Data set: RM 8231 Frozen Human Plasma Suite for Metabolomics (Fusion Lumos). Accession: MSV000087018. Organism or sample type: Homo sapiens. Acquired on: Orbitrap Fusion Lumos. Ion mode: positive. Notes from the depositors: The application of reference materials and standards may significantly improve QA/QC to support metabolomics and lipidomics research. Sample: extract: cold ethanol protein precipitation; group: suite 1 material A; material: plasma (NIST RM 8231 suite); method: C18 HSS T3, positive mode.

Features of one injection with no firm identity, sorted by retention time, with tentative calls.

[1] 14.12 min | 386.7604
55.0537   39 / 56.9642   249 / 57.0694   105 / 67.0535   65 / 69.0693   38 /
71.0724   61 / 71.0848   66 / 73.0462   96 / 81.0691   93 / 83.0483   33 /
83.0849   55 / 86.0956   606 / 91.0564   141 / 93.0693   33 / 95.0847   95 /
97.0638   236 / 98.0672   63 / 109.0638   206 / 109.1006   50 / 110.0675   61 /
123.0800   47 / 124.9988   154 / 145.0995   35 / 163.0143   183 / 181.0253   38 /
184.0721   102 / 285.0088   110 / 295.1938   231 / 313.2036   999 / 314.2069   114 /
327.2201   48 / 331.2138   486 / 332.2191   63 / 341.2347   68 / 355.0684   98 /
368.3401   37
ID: Low-mass fragments fit 109.0638 C7H9O+, 97.0638 C6H9O+, 95.0847 C7H11+, 86.0956 C5H12N+, 83.0849 C6H11+, 81.0691 C6H9+, 71.0848 C5H11+, 67.0535 C5H7+, 57.0694 C4H9+. Formula: undetermined. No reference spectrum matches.

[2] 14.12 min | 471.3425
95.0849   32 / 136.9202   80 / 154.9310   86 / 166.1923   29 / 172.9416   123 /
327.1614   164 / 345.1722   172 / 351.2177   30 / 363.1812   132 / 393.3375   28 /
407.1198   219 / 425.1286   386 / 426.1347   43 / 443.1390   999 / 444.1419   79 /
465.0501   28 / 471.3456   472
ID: The ion is C28H48NaO4+. Another ion of the same compound would help confirm this. Some main peaks are unassigned, so the spectrum may be mixed.

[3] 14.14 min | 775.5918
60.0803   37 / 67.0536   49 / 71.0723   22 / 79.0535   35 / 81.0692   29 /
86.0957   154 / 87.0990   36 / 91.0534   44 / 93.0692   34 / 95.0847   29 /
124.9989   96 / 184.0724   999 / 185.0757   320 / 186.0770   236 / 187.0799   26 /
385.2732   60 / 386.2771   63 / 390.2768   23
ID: Best ion formula, uncertain: C42H84N2O8P+. Another ion of the same compound would help confirm this. Confidence 0.83.
Annotated peaks: 67.0536 = C5H7+ | 86.0957 = C5H12N+ | 91.0534 = C7H7+ | 124.9989 = C2H6O4P+ | 184.0724 = C5H15NO4P+

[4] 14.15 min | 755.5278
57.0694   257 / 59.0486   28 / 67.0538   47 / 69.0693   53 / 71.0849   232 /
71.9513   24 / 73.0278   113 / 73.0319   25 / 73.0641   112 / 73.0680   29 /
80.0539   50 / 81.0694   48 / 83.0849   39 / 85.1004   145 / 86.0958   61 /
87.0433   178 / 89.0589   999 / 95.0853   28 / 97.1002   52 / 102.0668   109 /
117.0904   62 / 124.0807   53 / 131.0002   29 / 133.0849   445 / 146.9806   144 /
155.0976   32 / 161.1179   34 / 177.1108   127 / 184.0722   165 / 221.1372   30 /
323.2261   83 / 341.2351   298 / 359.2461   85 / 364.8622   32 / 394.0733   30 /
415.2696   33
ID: Low-mass fragments fit 133.0849 C6H13O3+, 117.0904 C6H13O2+, 97.1002 C7H13+, 89.0589 C4H9O2+, 87.0433 C4H7O2+, 86.0958 C5H12N+, 85.1004 C6H13+, 73.0641 C4H9O+, 73.0278 C3H5O2+, 71.0849 C5H11+, 69.0693 C5H9+, 57.0694 C4H9+. Possible markers: 133.0849 (polyethylene glycol unit), 89.0589 (polyethylene glycol unit). Formula: undetermined. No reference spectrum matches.

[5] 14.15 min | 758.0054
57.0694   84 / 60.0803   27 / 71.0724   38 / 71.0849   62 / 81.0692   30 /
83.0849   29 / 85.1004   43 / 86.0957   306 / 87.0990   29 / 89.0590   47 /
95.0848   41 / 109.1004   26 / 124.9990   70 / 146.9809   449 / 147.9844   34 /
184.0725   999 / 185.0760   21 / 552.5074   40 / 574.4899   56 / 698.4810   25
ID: Low-mass fragments fit 86.0957 C5H12N+, 71.0849 C5H11+, 57.0694 C4H9+. Formula: undetermined. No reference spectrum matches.

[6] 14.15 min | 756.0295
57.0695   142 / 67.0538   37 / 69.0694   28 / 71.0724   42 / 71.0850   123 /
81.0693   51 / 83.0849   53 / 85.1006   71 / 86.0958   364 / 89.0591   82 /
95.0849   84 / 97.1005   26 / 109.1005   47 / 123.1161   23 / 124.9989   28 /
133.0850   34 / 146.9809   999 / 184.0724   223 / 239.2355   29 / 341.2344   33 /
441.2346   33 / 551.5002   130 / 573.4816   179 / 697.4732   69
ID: Low-mass fragments fit 95.0849 C7H11+, 89.0591 C4H9O2+, 86.0958 C5H12N+, 85.1006 C6H13+, 83.0849 C6H11+, 81.0693 C6H9+, 71.0850 C5H11+, 57.0695 C4H9+. Formula: undetermined. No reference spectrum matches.

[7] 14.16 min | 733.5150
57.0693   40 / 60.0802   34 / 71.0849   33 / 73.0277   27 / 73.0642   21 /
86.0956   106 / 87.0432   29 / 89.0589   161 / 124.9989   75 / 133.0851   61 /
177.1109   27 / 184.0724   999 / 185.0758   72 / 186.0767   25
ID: Low-mass fragments fit 133.0851 C6H13O3+, 89.0589 C4H9O2+, 86.0956 C5H12N+. Possible markers: 89.0589 (polyethylene glycol unit). Formula: undetermined. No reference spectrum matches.

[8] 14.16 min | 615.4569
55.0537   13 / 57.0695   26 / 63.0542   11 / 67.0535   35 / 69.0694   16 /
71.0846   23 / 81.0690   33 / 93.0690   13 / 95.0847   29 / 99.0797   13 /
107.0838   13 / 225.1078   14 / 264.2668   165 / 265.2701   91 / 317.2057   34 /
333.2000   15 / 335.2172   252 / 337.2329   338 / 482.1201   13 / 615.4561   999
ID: Best ion formula, uncertain: C36H64NaO6+. A better scan would help confirm this. Confidence 0.90.
Annotated peaks: 57.0695 = C4H9+ | 67.0535 = C5H7+ | 69.0694 = C5H9+ | 71.0846 = C5H11+ | 81.0690 = C6H9+ | 95.0847 = C7H11+ | 225.1078 = C10H18NaO4+ | 317.2057 = C18H30NaO3+ | 333.2000 = C18H30NaO4+ | 335.2172 = C18H32NaO4+ | 337.2329 = C18H34NaO4+ | 615.4561 = C36H64NaO6+ precursor

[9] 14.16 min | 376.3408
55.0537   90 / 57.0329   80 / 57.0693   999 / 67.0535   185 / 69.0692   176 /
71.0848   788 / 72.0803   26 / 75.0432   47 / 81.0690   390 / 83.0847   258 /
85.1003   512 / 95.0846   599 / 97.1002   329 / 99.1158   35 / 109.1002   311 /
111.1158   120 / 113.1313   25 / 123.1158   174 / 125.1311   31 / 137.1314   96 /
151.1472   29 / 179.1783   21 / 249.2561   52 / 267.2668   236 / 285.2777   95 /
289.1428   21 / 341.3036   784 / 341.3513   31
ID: Tentatively the lipid MG 18:0 (C21H42O4, [M+NH4]+). Confidence 0.52.
Annotated peaks: 55.0537 = C4H7+ | 57.0329 = C3H5O+ | 57.0693 = C4H9+ | 67.0535 = C5H7+ | 69.0692 = C5H9+ | 71.0848 = C5H11+ | 75.0432 = C3H7O2+ | 81.0690 = C6H9+ | 83.0847 = C6H11+ | 85.1003 = C6H13+ | 95.0846 = C7H11+ | 97.1002 = C7H13+ | 109.1002 = C8H13+ | 111.1158 = C8H15+ | 123.1158 = C9H15+ | 137.1314 = C10H17+ | 249.2561 = C18H33+ | 267.2668 = C18H35O+

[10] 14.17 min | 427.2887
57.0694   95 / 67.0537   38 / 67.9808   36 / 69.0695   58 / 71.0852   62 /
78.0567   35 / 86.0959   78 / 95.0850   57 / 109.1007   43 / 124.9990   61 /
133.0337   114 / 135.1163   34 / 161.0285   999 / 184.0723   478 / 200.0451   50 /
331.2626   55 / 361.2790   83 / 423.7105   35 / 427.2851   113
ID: Low-mass fragments fit 95.0850 C7H11+, 86.0959 C5H12N+, 71.0852 C5H11+, 69.0695 C5H9+, 57.0694 C4H9+. Formula: undetermined. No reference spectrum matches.

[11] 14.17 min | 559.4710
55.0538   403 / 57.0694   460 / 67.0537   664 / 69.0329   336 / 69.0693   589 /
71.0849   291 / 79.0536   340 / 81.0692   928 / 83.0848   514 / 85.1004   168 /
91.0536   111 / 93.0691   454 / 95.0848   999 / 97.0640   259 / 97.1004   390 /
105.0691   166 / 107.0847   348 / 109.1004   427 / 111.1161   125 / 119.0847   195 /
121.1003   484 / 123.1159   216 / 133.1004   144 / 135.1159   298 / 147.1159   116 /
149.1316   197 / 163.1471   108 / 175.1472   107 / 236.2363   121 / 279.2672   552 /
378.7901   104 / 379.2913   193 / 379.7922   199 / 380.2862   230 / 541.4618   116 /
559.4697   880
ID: Best ion formula, uncertain: C36H63O4+. Another ion of the same compound would help confirm this. Confidence 0.75.
Annotated peaks: 55.0538 = C4H7+ | 57.0694 = C4H9+ | 67.0537 = C5H7+ | 69.0329 = C4H5O+ | 69.0693 = C5H9+ | 71.0849 = C5H11+ | 79.0536 = C6H7+ | 81.0692 = C6H9+ | 83.0848 = C6H11+ | 85.1004 = C6H13+ | 91.0536 = C7H7+ | 93.0691 = C7H9+ | 95.0848 = C7H11+ | 97.0640 = C6H9O+ | 97.1004 = C7H13+ | 105.0691 = C8H9+ | 107.0847 = C8H11+ | 109.1004 = C8H13+ | 111.1161 = C8H15+ | 119.0847 = C9H11+ | 121.1003 = C9H13+ | 123.1159 = C9H15+ | 133.1004 = C10H13+ | 135.1159 = C10H15+ | 147.1159 = C11H15+ | 149.1316 = C11H17+ | 163.1471 = C12H19+ | 175.1472 = C13H19+ | 559.4697 = C36H63O4+ precursor

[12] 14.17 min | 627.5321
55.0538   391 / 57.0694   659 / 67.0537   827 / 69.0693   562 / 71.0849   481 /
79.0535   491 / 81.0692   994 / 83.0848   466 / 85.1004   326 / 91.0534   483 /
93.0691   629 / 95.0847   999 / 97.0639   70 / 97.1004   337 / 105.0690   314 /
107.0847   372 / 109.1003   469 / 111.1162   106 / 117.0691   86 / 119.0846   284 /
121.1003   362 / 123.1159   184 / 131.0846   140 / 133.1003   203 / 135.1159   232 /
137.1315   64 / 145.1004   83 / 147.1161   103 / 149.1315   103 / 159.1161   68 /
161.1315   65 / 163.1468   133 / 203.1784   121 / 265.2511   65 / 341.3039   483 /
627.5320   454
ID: Likely formula C41H72O5 ([M+H-H2O]+, ion C41H71O4+). Class: Glycerolipids. Confidence 0.86.
Annotated peaks: 55.0538 = C4H7+ | 57.0694 = C4H9+ | 67.0537 = C5H7+ | 69.0693 = C5H9+ | 71.0849 = C5H11+ | 79.0535 = C6H7+ | 81.0692 = C6H9+ | 83.0848 = C6H11+ | 85.1004 = C6H13+ | 91.0534 = C7H7+ | 93.0691 = C7H9+ | 95.0847 = C7H11+ | 97.0639 = C6H9O+ | 97.1004 = C7H13+ | 105.0690 = C8H9+ | 107.0847 = C8H11+ | 109.1003 = C8H13+ | 111.1162 = C8H15+ | 117.0691 = C9H9+ | 119.0846 = C9H11+ | 121.1003 = C9H13+ | 123.1159 = C9H15+ | 131.0846 = C10H11+ | 133.1003 = C10H13+ | 135.1159 = C10H15+ | 137.1315 = C10H17+ | 145.1004 = C11H13+ | 147.1161 = C11H15+ | 149.1315 = C11H17+ | 159.1161 = C12H15+ | 161.1315 = C12H17+ | 163.1468 = C12H19+ | 203.1784 = C15H23+ | 265.2511 = C18H33O+ | 627.5320 = C41H71O4+ precursor

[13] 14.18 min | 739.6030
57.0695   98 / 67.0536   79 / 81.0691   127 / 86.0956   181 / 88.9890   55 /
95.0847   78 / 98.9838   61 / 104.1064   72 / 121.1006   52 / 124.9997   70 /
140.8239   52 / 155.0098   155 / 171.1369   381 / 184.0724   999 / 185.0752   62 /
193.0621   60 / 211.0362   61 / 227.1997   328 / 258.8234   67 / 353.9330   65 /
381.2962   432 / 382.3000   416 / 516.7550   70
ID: Low-mass fragments fit 171.1369 C10H19O2+, 121.1006 C9H13+, 104.1064 C5H14NO+, 95.0847 C7H11+, 86.0956 C5H12N+, 81.0691 C6H9+, 67.0536 C5H7+, 57.0695 C4H9+. Formula: undetermined. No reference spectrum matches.

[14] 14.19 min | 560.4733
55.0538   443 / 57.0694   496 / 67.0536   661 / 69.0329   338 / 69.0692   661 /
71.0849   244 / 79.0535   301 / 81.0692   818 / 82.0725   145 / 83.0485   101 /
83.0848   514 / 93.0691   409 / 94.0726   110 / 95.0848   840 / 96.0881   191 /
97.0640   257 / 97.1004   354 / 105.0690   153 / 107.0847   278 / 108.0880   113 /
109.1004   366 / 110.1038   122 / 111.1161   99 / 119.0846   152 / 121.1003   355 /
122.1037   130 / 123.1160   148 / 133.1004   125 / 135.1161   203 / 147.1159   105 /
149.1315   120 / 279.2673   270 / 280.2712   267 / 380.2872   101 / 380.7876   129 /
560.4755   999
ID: Low-mass fragments fit 149.1315 C11H17+, 147.1159 C11H15+, 135.1161 C10H15+, 133.1004 C10H13+, 123.1160 C9H15+, 121.1003 C9H13+, 119.0846 C9H11+, 111.1161 C8H15+, 109.1004 C8H13+, 107.0847 C8H11+, 105.0690 C8H9+, 97.1004 C7H13+, 97.0640 C6H9O+, 95.0848 C7H11+, 93.0691 C7H9+, 83.0848 C6H11+, 83.0485 C5H7O+, 81.0692 C6H9+, 79.0535 C6H7+, 71.0849 C5H11+, 69.0692 C5H9+, 69.0329 C4H5O+, 67.0536 C5H7+, 57.0694 C4H9+, 55.0538 C4H7+. Formula: undetermined. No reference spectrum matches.

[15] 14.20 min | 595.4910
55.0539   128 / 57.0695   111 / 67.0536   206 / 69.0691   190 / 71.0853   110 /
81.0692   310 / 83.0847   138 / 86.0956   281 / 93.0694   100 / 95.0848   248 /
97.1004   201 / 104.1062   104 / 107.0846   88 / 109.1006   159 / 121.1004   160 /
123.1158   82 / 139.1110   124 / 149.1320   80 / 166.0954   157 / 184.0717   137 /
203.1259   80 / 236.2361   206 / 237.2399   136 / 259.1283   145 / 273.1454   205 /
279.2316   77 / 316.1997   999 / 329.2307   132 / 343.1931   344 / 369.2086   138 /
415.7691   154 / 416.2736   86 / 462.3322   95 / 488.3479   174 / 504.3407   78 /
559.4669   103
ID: Precursor loses 2 H2O to 559.4669. Low-mass fragments fit 139.1110 C9H15O+, 123.1158 C9H15+, 121.1004 C9H13+, 109.1006 C8H13+, 107.0846 C8H11+, 104.1062 C5H14NO+, 97.1004 C7H13+, 95.0848 C7H11+, 93.0694 C7H9+, 86.0956 C5H12N+, 83.0847 C6H11+, 81.0692 C6H9+, 71.0853 C5H11+, 69.0691 C5H9+, 67.0536 C5H7+, 57.0695 C4H9+, 55.0539 C4H7+. Formula: undetermined. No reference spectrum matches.
